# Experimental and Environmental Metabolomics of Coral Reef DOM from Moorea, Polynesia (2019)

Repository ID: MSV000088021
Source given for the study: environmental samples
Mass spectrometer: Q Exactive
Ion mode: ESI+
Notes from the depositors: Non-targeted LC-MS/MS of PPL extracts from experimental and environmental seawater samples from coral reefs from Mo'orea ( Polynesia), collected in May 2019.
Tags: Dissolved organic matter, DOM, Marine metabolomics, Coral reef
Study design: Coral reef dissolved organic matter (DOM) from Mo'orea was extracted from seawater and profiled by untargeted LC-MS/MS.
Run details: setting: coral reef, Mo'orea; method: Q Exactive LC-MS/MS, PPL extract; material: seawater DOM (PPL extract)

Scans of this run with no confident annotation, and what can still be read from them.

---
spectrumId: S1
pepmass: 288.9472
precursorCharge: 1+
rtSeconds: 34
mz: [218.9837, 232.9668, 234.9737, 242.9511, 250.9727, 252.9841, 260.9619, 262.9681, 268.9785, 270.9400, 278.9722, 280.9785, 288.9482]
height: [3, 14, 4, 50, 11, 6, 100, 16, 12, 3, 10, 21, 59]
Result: Likely inorganic or metal-containing ion.

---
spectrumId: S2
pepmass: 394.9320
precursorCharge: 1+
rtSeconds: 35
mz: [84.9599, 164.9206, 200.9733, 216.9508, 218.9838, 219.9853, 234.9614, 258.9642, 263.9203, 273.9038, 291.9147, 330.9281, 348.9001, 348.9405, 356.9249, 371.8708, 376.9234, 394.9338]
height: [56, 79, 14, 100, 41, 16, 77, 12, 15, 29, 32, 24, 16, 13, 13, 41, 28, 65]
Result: Likely inorganic or metal-containing ion.

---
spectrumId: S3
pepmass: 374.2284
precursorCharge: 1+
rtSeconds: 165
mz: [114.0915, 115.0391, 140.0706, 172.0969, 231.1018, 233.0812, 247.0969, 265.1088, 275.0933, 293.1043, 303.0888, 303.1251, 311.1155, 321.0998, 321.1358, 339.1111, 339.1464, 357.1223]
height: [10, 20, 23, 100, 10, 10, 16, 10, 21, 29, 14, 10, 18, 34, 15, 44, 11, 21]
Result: Low-mass fragments fit 172.0969 C8H14NO3+, 140.0706 C7H10NO2+, 115.0391 C5H7O3+, 114.0915 C6H12NO+.

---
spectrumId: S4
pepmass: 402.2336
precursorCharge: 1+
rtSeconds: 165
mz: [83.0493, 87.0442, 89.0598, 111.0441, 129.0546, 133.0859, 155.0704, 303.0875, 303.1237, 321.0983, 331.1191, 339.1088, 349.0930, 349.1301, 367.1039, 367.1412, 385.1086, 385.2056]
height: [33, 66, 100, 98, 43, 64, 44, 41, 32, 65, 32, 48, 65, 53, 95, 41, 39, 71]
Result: Best ion formula, uncertain: C16H36NO10+. Much of the strong signal is not assigned to this ion.

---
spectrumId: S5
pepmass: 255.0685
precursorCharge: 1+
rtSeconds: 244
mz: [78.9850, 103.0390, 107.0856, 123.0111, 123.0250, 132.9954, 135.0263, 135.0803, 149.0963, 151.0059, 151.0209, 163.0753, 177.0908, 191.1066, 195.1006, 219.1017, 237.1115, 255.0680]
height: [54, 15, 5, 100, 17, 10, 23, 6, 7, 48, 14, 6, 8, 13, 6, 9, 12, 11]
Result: Best ion formula, uncertain: C12H15O4S+. This ion alone may not settle the call.
Peak assignments: 255.0680 C12H15O4S+ precursor; 191.1066 C12H15O2+ (loss of O2S); 177.0908 C11H13O2+ (loss of CH2O2S); 163.0753 C10H11O2+ (loss of C2H4O2S); 151.0209 C8H7OS+ (loss of C4H8O3); 151.0059 C4H7O4S+ (loss of C8H8); 149.0963 C10H13O+ (loss of C2H2O3S); 135.0803 C9H11O+ (loss of C3H4O3S); 135.0263 C8H7S+ (loss of C4H8O4); 132.9954 C4H5O3S+ (loss of C8H10O); 123.0111 C3H7O3S+ (loss of C9H8O); 107.0856 C8H11+ (loss of C4H4O4S); 103.0390 C4H7O3+ (loss of C8H8OS); 78.9850 CH3O2S+ (loss of C11H12O2)

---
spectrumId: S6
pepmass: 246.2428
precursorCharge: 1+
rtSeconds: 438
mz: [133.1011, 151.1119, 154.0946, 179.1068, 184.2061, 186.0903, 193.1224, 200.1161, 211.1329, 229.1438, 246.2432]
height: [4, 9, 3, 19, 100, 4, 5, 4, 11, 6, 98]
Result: Ion C14H32NO2+, likely [M+H]+ of C14H31NO2; structure open. A better scan would help confirm this.
Ranked candidates: Myristic acid, CCCCCCCCCCCCCC(=O)O as [M+NH4]+, p=14%; 2-(12-aminododecoxy)ethanol, NCCCCCCCCCCCCOCCO as [M+H]+, p=3%; 3-(undecylamino)propane-1,2-diol, CCCCCCCCCCCNCC(O)CO as [M+H]+, p=3%; something else, p=80%
Peak assignments: 246.2432 C14H32NO2+ precursor; 184.2061 C12H26N+ (loss of C2H6O2)

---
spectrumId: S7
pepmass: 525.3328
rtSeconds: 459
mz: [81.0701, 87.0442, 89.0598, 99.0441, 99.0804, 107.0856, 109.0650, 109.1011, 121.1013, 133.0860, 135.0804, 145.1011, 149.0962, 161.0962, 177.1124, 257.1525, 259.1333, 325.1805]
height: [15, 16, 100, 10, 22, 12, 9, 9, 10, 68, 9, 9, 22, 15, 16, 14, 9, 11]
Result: Low-mass fragments fit 149.0962 C10H13O+, 145.1011 C11H13+, 135.0804 C9H11O+, 133.0860 C6H13O3+, 121.1013 C9H13+, 109.1011 C8H13+, 109.0650 C7H9O+, 107.0856 C8H11+, 99.0804 C6H11O+, 99.0441 C5H7O2+, 89.0598 C4H9O2+, 87.0442 C4H7O2+, 81.0701 C6H9+.

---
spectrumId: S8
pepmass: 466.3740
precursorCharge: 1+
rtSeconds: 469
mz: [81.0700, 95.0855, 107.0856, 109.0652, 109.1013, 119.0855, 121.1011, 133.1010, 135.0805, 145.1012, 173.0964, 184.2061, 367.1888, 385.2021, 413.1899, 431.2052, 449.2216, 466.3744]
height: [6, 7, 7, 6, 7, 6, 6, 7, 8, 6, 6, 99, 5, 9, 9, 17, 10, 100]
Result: Best ion formula, uncertain: C24H52NO7+. This spectrum alone may not be enough to confirm it.
Peak assignments: 466.3744 C24H52NO7+ precursor; 184.2061 C12H26N+; 173.0964 C12H13O+; 145.1012 C11H13+; 135.0805 C9H11O+; 133.1010 C10H13+; 121.1011 C9H13+; 119.0855 C9H11+; 109.1013 C8H13+; 109.0652 C7H9O+; 107.0856 C8H11+; 95.0855 C7H11+; 81.0700 C6H9+
